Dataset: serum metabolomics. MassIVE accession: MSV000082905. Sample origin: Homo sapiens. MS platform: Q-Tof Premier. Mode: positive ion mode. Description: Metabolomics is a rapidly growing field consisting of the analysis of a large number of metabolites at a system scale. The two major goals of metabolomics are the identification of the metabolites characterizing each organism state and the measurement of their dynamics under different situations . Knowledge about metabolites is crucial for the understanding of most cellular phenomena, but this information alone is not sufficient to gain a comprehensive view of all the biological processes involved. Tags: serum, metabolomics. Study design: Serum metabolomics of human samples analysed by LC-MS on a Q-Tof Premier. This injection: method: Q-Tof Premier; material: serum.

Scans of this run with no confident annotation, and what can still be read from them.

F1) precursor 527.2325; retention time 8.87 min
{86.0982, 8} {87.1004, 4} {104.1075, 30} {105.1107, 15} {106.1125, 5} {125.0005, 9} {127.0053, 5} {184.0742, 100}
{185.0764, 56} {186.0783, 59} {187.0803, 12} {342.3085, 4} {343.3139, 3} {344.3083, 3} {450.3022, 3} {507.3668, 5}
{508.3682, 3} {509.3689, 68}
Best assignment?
By mass alone: 104.1075 C5H14NO+, 86.0982 C5H12N+.

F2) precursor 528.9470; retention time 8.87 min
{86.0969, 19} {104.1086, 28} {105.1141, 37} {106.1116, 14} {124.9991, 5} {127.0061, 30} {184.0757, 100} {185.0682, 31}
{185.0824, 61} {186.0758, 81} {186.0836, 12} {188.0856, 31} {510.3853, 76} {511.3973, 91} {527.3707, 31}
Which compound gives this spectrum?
By mass alone: 105.1141 C3H13N4+, 104.1086 C5H14NO+, 86.0969 C5H12N+.

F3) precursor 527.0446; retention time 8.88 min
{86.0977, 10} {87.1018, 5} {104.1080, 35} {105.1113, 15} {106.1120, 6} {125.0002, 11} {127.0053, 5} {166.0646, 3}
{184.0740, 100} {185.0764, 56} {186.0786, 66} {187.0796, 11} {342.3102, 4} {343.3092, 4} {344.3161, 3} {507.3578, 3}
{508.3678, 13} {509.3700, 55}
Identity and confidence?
By mass alone: 104.1080 C5H14NO+, 86.0977 C5H12N+. Ranked ion formulas (unconfirmed): C16H21N2O14P2+ 0.15.

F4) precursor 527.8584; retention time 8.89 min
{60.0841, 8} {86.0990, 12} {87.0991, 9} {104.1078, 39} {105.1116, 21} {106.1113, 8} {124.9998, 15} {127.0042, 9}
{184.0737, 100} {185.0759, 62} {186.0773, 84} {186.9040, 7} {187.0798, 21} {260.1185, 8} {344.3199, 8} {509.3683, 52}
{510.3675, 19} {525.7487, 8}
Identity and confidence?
By mass alone: 127.0042 C5H3O4+, 104.1078 C5H14NO+.

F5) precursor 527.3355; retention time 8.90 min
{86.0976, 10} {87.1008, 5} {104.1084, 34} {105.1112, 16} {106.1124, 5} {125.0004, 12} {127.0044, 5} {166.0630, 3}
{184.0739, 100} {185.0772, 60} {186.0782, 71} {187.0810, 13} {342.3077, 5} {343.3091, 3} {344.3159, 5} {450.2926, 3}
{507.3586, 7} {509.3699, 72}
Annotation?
By mass alone: 104.1084 C5H14NO+, 86.0976 C5H12N+.

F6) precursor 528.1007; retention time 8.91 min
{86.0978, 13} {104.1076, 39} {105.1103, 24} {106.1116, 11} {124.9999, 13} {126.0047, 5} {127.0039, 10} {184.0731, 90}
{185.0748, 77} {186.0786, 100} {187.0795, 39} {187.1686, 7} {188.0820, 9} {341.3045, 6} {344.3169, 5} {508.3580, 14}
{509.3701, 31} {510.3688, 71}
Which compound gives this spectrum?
By mass alone: 127.0039 C5H3O4+, 104.1076 C5H14NO+, 86.0978 C5H12N+.

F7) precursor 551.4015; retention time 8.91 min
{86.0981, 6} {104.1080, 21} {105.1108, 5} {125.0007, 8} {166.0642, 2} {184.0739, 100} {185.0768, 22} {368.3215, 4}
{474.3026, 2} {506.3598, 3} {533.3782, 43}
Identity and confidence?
By mass alone: 104.1080 C5H14NO+, 86.0981 C5H12N+.

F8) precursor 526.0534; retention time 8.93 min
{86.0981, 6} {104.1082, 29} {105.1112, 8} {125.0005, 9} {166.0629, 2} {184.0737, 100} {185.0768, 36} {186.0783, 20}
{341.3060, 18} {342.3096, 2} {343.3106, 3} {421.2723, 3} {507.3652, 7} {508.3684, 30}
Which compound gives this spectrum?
By mass alone: 104.1082 C5H14NO+, 86.0981 C5H12N+.
